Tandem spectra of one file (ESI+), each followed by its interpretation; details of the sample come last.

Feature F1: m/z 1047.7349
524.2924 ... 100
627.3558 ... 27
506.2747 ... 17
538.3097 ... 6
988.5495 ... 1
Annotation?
Best ion formula, uncertain: C52H109N2O14P2+. This scan alone may not settle the call. Much of the strong signal is not assigned to this ion. Observed at 9.1 min.

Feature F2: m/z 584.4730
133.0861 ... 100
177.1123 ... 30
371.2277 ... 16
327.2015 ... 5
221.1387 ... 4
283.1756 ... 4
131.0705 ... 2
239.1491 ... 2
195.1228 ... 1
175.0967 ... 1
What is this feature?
Best ion formula, uncertain: C30H66NO9+. Likely class: Organooxygen compounds. (p = 0.66). Observed at 8.3 min.
Structure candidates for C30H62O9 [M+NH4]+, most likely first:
  CCCCCCCCCCCCCCOCCOCCOCCOCCOCCOCCOCCOCCO, p=0.47
  none of these, p=0.53
Peaks:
  371.2277 = C16H35O9+
  327.2015 = C14H31O8+
  177.1123 = C8H17O4+
  133.0861 = C6H13O3+

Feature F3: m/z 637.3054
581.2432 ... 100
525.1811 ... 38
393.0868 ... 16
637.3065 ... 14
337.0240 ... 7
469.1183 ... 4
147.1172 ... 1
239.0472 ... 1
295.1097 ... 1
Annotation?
Best ion formula, uncertain: C33H51O8P2+. Another ion of the same compound would help confirm this. (p = 0.68). Observed at 7.8 min.
Peaks:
  637.3065 = C33H51O8P2+ precursor
  581.2432 = C29H43O8P2+ (loss of C4H8)
  525.1811 = C25H35O8P2+ (loss of C8H16)
  469.1183 = C21H27O8P2+ (loss of C12H24)
  393.0868 = C15H23O8P2+
  337.0240 = C11H15O8P2+

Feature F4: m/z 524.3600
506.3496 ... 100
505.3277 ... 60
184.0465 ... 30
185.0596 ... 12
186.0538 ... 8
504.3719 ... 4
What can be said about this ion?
Best ion formula, uncertain: C26H53NO7P+. What was isolated is the M+2 isotope of that ion. Observed at 7.8 min.

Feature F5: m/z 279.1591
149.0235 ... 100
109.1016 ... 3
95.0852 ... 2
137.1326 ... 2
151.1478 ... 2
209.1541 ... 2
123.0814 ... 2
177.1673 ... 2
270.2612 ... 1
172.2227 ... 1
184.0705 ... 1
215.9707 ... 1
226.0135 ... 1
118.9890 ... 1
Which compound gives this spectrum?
[M+H]+ of C16H22O4; a weak lead is Dibutyl phthalate, CCCCOC(=O)c1ccccc1C(=O)OCCCC or something close to it. (p = 0.51). Observed at 8.7 min.
Structure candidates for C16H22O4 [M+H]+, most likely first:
  Dibutyl phthalate, CCCCOC(=O)c1ccccc1C(=O)OCCCC, p=0.51
  Diisobutyl phthalate, CC(C)COC(=O)c1ccccc1C(=O)OCC(C)C, p=0.07
  MEHP, CCCCC(CC)COC(=O)c1ccccc1C(=O)O, p=0.05
  none of these, p=0.37
Peaks:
  149.0235 = C8H5O3+ (loss of C8H18O)

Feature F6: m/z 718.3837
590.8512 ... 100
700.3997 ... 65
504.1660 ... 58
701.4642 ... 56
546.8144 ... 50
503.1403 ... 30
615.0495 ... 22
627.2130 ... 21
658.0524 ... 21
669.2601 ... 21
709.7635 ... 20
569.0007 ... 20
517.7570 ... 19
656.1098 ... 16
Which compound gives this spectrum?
Best ion formula, uncertain: C35H62NO10P2+. Another ion of the same compound would help confirm this. Much of the strong signal is not assigned to this ion. Observed at 8.6 min.

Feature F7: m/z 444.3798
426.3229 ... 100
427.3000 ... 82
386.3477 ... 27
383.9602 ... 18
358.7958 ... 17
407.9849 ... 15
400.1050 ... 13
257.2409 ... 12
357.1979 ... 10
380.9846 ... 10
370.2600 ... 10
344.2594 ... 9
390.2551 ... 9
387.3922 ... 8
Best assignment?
Reads as siloxane background ion. This scan alone may not settle the call. (p = 0.93). Observed at 9.7 min.

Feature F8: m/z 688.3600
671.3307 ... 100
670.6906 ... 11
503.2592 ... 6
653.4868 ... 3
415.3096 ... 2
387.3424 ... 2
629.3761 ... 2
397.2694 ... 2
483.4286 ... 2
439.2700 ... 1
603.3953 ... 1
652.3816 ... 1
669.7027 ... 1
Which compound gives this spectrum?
No formula scored well. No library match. Observed at 8.2 min.

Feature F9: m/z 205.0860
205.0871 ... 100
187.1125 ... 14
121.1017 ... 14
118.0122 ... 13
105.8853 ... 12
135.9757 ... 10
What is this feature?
The ion is C12H13O3+. This scan alone may not settle the call. Observed at 9.4 min.

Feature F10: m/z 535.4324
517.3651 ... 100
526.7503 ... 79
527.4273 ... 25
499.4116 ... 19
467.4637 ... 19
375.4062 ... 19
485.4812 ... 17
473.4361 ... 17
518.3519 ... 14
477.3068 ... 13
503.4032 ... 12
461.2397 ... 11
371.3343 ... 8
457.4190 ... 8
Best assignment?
Best ion formula, uncertain: C33H59O5+. This scan alone may not settle the call. Much of the strong signal is not assigned to this ion. Observed at 9.6 min.

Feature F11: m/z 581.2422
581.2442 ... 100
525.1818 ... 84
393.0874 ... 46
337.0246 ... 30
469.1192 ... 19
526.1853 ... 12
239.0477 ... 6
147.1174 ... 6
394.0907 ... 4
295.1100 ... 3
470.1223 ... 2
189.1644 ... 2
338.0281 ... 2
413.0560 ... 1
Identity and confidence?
Neutral losses: C4H8 to 525.1818. Fragments with one fitting formula: 147.1174 C11H15+. No formula scored well. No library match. Observed at 7.9 min.

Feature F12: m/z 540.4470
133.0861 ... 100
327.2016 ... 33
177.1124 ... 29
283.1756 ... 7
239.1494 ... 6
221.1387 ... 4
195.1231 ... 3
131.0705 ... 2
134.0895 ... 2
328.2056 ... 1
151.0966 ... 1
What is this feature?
[M+NH4]+ of C28H58O8; a weak lead is CCCCCCCCCCCCCCOCCOCCOCCOCCOCCOCCOCCO or something close to it. (p = 0.51). Observed at 8.3 min.
Structure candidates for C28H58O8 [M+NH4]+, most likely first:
  CCCCCCCCCCCCCCOCCOCCOCCOCCOCCOCCOCCO, p=0.51
  CCCCCCCCCCCCC(C)OCCOCCOCCOCCOCCOCCOCCO (in silico), p=0.03
  none of these, p=0.46
Peaks:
  327.2016 = C14H31O8+
  283.1756 = C12H27O7+
  239.1494 = C10H23O6+

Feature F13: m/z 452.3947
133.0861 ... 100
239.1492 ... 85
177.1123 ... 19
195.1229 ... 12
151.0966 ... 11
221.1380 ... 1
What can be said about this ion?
[M+NH4]+ of C24H50O6; a weak lead is CCCCCCCCCCCCCCOCCOCCOCCOCCOCCO or something close to it. Likely class: Organooxygen compounds. (p = 0.56). Observed at 8.8 min.
Structure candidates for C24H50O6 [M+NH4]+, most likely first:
  CCCCCCCCCCCCCCOCCOCCOCCOCCOCCO, p=0.56
  none of these, p=0.44
Peaks:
  239.1492 = C10H23O6+
  195.1229 = C8H19O5+
  151.0966 = C6H15O4+

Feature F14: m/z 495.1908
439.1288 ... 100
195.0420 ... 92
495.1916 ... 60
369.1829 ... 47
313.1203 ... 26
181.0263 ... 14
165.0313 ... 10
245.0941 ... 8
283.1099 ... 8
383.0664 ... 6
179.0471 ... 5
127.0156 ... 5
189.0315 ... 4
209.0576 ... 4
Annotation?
Neutral losses: C4H8 to 439.1288. Candidate ion formulas, none certain: C21H37O9P2+, score 0.81. The first would be C21H36O9P2 as [M+H]+. If C21H37O9P2+: fragment formulas: 439.1288 C17H29O9P2+, 383.0664 C13H21O9P2+, 369.1829 C19H30O5P+, 313.1203 C15H22O5P+, 283.1099 C14H20O4P+, 245.0941 C11H18O4P+, 195.0420 C6H12O5P+, 181.0263 C5H10O5P+, 179.0471 C6H12O4P+, 165.0313 C5H10O4P+, 127.0156 C2H8O4P+. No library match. Observed at 4.4 min.

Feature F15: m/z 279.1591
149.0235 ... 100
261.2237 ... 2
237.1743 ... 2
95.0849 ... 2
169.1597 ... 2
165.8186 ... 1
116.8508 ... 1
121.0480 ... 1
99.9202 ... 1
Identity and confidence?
[M+H]+ of C16H22O4; a weak lead is Dibutyl phthalate, CCCCOC(=O)c1ccccc1C(=O)OCCCC or something close to it. (p = 0.52). Observed at 10.0 min.
Structure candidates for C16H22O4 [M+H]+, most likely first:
  Dibutyl phthalate, CCCCOC(=O)c1ccccc1C(=O)OCCCC, p=0.52
  Diisobutyl phthalate, CC(C)COC(=O)c1ccccc1C(=O)OCC(C)C, p=0.07
  MEHP, CCCCC(CC)COC(=O)c1ccccc1C(=O)O, p=0.05
  none of these, p=0.36
Peaks:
  149.0235 = C8H5O3+ (loss of C8H18O)

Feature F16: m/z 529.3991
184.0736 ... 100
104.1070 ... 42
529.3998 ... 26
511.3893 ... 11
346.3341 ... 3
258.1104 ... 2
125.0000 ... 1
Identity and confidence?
Neutral losses: H2O to 511.3893. Candidate ion formulas, none certain: C32H53N2O4+, score 0.81; C25H58N2O7P+, score 0.17. The first would be C32H52N2O4 as [M+H]+. If C32H53N2O4+: assigned ions: 511.3893 C32H51N2O3+, 104.1070 C5H14NO+. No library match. Observed at 7.6 min.

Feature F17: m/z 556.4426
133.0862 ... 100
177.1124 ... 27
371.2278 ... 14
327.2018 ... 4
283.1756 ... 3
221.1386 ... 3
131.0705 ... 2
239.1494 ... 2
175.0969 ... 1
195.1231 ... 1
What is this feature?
[M+NH4]+ of C28H58O9; a weak lead is Octaethylene glycol monododecyl ether, CCCCCCCCCCCCOCCOCCOCCOCCOCCOCCOCCOCCO or something close to it. (p = 0.68). Observed at 7.0 min.
Structure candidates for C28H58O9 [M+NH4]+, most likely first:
  Octaethylene glycol monododecyl ether, CCCCCCCCCCCCOCCOCCOCCOCCOCCOCCOCCOCCO, p=0.68
  none of these, p=0.32
Peaks:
  371.2278 = C16H35O9+ (loss of C12H27N)
  327.2018 = C14H31O8+
  177.1124 = C8H17O4+
  133.0862 = C6H13O3+

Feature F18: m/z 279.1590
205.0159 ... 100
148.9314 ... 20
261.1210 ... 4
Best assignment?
Best ion formula, uncertain: C16H23O4+. Much of the strong signal is not assigned to this ion. Observed at 9.2 min.

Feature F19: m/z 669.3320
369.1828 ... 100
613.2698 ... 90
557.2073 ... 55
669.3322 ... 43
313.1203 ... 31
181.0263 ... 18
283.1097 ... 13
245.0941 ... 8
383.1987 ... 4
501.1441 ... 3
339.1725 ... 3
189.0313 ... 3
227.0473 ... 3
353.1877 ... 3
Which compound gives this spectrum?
Neutral losses: C4H8 to 613.2698. Candidate ion formulas, none certain: C41H46N2NaO5+, score 0.10. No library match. Observed at 8.9 min.

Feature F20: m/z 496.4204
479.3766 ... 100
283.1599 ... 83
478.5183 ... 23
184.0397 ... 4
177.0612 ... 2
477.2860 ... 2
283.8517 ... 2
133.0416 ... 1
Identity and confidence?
The ion is C26H58NO7+. This scan alone may not settle the call. Much of the strong signal is not assigned to this ion. Observed at 8.5 min.

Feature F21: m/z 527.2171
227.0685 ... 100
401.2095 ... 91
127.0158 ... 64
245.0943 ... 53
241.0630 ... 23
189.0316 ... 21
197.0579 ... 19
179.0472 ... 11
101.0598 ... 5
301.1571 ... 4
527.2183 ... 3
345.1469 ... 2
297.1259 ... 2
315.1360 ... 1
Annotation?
Likely formula C22H40O10P2 ([M+H]+, ion C22H41O10P2+). (p = 0.81). Observed at 4.4 min.
Structure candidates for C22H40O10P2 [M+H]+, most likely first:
  COP(=O)(OC)OCC(CO)(CO)COP(=O)(OC)Oc1ccc(C(C)(C)C)cc1C(C)(C)C (in silico), p=0.14
  none of these, p=0.86
Peaks:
  527.2183 = C22H41O10P2+ precursor
  401.2095 = C20H34O6P+ (loss of C2H7O4P)
  245.0943 = C11H18O4P+
  241.0630 = C11H14O4P+
  227.0685 = C7H16O6P+
  197.0579 = C6H14O5P+
  189.0316 = C7H10O4P+
  179.0472 = C6H12O4P+
  127.0158 = C2H8O4P+
  101.0598 = C5H9O2+

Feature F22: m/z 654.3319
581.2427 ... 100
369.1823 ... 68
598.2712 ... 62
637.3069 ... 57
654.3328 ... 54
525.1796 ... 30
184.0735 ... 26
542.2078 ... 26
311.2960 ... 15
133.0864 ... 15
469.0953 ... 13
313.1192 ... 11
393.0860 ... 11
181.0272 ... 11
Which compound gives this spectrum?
Best ion formula, uncertain: C33H54NO8P2+. This scan alone may not settle the call. (p = 0.71). Observed at 7.8 min.
Peaks:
  654.3328 = C33H54NO8P2+ precursor
  637.3069 = C33H51O8P2+ (loss of NH3)
  598.2712 = C29H46NO8P2+ (loss of C4H8)
  581.2427 = C29H43O8P2+ (loss of C4H11N)
  542.2078 = C25H38NO8P2+ (loss of C8H16)
  525.1796 = C25H35O8P2+ (loss of C8H19N)
  393.0860 = C15H23O8P2+
  369.1823 = C19H30O5P+
  313.1192 = C15H22O5P+
  311.2960 = C20H39O2+
  184.0735 = C5H15NO4P+

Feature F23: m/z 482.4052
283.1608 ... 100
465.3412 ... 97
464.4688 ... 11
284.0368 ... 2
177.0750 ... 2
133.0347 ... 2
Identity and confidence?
The ion is C25H56NO7+. This scan alone may not settle the call. Much of the strong signal is not assigned to this ion. Observed at 7.8 min.

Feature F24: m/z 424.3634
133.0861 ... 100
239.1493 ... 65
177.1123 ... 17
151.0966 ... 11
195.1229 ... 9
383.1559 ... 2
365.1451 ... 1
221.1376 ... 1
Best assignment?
[M+NH4]+ of C22H46O6; probably Laureth-5, CCCCCCCCCCCCOCCOCCOCCOCCOCCO or a near isomer. (p = 0.79). Observed at 7.3 min.
Structure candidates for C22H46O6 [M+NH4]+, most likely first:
  Laureth-5, CCCCCCCCCCCCOCCOCCOCCOCCOCCO, p=0.44
  CCCCCCCCCCC(C)OCCOCCOCCOCCOCCO, p=0.17
  CCCCCCCCCC(CC)OCCOCCOCCOCCOCCO, p=0.04
  CCCCCCCC(CCCC)OCCOCCOCCOCCOCCO, p=0.03
  none of these, p=0.32
Peaks:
  239.1493 = C10H23O6+ (loss of C12H27N)
  195.1229 = C8H19O5+
  151.0966 = C6H15O4+

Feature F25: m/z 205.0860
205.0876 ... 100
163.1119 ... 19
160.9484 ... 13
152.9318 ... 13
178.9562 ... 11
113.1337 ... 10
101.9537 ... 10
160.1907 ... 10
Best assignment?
Best ion formula, uncertain: C12H13O3+. This scan alone may not settle the call. Observed at 10.1 min.

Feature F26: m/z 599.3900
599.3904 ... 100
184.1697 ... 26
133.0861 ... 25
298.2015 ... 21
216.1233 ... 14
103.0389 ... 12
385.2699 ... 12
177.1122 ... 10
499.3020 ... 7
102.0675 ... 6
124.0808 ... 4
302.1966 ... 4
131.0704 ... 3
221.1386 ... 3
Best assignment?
Candidate ion formulas, none certain: C31H55N2O9+, score 0.62. If C31H55N2O9+: assigned ions: 499.3020 C25H43N2O8+, 385.2699 C20H37N2O5+, 302.1966 C15H28NO5+, 298.2015 C16H28NO4+, 216.1233 C10H18NO4+, 184.1697 C11H22NO+, 131.0704 C6H11O3+, 103.0389 C4H7O3+. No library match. Observed at 4.6 min.

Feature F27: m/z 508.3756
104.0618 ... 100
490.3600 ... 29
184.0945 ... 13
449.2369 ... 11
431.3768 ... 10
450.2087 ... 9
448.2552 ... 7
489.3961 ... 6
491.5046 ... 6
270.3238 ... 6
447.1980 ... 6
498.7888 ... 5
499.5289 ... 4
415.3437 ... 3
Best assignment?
Best ion formula, uncertain: C26H55NO6P+. (p = 0.52). Observed at 8.6 min.

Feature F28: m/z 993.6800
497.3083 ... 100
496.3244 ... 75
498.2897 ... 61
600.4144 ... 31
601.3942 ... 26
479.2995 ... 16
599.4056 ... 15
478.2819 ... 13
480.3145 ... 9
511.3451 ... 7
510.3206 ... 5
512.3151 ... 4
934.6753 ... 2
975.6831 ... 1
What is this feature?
Best ion formula, uncertain: C48H101N2O14P2+. What was isolated is the M+2 isotope of that ion. (p = 0.52). Observed at 7.6 min.

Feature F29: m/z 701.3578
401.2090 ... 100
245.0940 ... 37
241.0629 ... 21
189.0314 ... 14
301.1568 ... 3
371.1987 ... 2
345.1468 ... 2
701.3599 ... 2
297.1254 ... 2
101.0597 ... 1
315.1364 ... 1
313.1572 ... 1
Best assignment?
Best ion formula, uncertain: C35H59O10P2+. (p = 0.75). Observed at 8.6 min.
Peaks:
  701.3599 = C35H59O10P2+ precursor
  401.2090 = C20H34O6P+
  245.0940 = C11H18O4P+
  241.0629 = C11H14O4P+
  189.0314 = C7H10O4P+

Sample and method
Sample origin: Homo sapiens
MS platform: LTQ Velos ETD
Method: LC-MS/MS lipidomics positive mode
Material: blood plasma
Clinical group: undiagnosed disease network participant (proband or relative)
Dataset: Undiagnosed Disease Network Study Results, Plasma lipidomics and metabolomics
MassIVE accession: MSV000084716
